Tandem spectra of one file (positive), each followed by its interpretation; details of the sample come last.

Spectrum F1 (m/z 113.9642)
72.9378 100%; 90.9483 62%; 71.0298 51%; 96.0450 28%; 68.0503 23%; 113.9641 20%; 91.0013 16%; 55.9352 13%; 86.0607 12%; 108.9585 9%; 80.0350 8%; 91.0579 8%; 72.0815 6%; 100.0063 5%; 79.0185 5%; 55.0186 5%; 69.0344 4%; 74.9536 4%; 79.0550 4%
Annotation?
Likely iron adduct ion: FeC2H4NO+. Estimated probability 0.97. It comes off at 2.5 min.

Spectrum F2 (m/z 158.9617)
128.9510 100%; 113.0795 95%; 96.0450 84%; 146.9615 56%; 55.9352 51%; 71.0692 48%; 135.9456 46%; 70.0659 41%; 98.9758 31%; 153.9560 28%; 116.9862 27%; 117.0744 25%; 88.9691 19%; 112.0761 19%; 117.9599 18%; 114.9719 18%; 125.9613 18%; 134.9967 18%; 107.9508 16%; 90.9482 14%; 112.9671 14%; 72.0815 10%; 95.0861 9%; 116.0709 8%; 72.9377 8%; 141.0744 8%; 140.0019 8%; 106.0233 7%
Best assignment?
Likely inorganic or metal-containing ion. A better scan would help confirm this. Estimated probability 0.78. It comes off at 2.5 min.

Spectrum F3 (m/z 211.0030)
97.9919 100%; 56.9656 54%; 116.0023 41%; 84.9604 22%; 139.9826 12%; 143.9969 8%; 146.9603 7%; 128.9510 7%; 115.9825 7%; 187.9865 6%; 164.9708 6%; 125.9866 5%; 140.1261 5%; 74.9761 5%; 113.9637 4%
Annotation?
Likely calcium adduct ion: CaC6H7N2O4+. Estimated probability 0.51. It comes off at 2.6 min.

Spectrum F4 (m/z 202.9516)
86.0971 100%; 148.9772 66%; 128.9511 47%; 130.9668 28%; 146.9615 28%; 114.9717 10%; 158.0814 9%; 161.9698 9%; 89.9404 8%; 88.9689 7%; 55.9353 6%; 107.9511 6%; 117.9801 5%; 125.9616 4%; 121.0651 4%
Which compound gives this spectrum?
Likely inorganic or metal-containing ion. Estimated probability 0.80. It comes off at 2.6 min.

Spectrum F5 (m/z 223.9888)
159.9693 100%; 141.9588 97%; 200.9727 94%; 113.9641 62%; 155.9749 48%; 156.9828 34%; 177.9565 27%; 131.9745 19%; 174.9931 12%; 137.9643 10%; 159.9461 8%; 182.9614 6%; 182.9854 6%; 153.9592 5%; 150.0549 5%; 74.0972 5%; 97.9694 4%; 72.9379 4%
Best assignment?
Likely inorganic or metal-containing ion. Estimated probability 0.80. It comes off at 2.6 min.

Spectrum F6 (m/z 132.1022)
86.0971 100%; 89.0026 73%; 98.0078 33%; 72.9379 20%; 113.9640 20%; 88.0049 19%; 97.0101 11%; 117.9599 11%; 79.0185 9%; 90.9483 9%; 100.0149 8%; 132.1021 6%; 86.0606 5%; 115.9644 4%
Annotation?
Ion C6H14NO2+, likely [M+H]+ of C6H13NO2; structure open. Some main peaks are unassigned, so the spectrum may be mixed. It comes off at 2.6 min.

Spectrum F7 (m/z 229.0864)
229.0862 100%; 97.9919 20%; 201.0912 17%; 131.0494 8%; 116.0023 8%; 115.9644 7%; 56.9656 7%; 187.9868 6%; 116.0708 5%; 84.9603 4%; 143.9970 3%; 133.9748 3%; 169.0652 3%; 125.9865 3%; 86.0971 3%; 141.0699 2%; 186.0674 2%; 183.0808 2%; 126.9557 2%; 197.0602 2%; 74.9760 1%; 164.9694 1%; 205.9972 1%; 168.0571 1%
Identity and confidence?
Precursor loses CO to 201.0912, C2H4O2 to 169.0652. Small ions: 141.0699 C11H9+. It comes off at 2.7 min.

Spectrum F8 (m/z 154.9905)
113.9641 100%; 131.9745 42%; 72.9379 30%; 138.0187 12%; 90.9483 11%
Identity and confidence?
Likely inorganic or metal-containing ion. Estimated probability 0.80. It comes off at 2.7 min.

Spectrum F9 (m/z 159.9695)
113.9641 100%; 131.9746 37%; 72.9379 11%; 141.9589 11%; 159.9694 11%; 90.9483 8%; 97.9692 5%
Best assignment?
Likely inorganic or metal-containing ion. Estimated probability 0.80. It comes off at 2.8 min.

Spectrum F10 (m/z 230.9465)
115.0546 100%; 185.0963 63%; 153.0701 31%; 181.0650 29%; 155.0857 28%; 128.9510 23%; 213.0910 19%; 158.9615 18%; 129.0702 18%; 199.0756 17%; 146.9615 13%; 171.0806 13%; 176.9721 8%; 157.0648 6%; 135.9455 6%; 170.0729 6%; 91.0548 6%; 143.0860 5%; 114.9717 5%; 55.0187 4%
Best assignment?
Likely inorganic or metal-containing ion. A better scan would help confirm this. Estimated probability 0.78. It comes off at 2.8 min.

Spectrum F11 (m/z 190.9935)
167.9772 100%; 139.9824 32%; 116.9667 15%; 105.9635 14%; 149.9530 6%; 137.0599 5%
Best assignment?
Likely inorganic or metal-containing ion. Estimated probability 0.80. It comes off at 2.8 min.

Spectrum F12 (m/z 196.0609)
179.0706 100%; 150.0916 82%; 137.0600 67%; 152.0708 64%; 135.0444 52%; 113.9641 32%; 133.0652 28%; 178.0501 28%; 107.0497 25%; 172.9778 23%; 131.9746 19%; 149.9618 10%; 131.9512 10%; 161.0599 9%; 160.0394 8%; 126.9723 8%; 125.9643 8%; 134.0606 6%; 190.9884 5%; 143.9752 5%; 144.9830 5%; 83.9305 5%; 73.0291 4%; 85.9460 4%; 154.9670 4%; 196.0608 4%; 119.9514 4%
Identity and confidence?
Ion C9H10NO4+, likely [M+H]+ of C9H9NO4; structure open. Some main peaks are unassigned, so the spectrum may be mixed. It comes off at 3.1 min.

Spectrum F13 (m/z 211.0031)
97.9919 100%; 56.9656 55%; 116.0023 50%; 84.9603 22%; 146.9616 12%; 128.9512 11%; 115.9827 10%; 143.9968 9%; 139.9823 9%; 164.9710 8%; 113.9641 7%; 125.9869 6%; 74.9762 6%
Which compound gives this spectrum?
Likely calcium adduct ion: CaC6H7N2O4+. Estimated probability 0.51. It comes off at 3.1 min.

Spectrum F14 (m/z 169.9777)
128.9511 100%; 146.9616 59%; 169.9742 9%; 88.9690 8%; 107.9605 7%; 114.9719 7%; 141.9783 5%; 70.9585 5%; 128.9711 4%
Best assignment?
Likely inorganic or metal-containing ion. Estimated probability 0.80. It comes off at 3.2 min.

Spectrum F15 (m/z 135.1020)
73.0655 100% <C4H9O+>; 59.0500 19% <C3H7O+>; 89.0604 18% <C4H9O2+>; 107.0859 12%; 62.9826 8%
Which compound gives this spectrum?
Tentatively 2-(2-Ethoxyethoxy)ethanol, CCOCCOCCO or a related isomer (C6H14O3, [M+H]+). Likely class: Organooxygen compounds. Estimated probability 0.52. It comes off at 3.2 min.
Structure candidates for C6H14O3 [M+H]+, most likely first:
2-(2-Ethoxyethoxy)ethanol, CCOCCOCCO (47%)
other (53%)

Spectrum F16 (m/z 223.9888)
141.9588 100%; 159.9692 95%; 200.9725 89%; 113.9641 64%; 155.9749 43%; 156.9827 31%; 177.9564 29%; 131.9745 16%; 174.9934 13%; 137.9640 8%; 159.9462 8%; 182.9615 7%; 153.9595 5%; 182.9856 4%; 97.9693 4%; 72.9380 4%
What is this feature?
Likely inorganic or metal-containing ion. Estimated probability 0.80. It comes off at 3.3 min.

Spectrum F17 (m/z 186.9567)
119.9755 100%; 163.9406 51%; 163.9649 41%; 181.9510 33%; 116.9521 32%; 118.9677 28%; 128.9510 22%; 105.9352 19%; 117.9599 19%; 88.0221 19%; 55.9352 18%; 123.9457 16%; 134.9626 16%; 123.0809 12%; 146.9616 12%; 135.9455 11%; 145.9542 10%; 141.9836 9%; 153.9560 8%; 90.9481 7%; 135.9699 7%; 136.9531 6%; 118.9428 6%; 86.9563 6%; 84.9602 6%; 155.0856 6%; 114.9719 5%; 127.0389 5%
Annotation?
Likely inorganic or metal-containing ion. Estimated probability 0.80. It comes off at 3.3 min.

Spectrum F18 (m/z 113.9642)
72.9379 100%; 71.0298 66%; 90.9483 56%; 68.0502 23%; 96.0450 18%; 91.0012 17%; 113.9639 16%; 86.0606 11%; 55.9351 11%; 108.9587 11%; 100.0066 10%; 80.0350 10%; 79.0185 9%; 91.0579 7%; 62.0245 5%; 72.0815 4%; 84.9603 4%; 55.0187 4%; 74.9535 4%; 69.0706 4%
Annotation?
Likely iron adduct ion: FeC2H4NO+. Estimated probability 0.97. It comes off at 3.4 min.

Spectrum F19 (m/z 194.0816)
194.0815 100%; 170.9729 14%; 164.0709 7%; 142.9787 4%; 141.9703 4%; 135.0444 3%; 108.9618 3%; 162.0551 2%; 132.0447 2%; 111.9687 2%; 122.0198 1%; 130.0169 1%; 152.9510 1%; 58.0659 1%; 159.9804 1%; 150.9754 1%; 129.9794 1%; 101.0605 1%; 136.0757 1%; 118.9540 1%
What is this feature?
Likely calcium adduct ion: CaC5H15N4Na+. Estimated probability 0.52. It comes off at 3.4 min.

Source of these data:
Organism: Piper methysticum
Instrument: Q Exactive
Sample metadata: material: leaf; strain: Honokane
Dataset: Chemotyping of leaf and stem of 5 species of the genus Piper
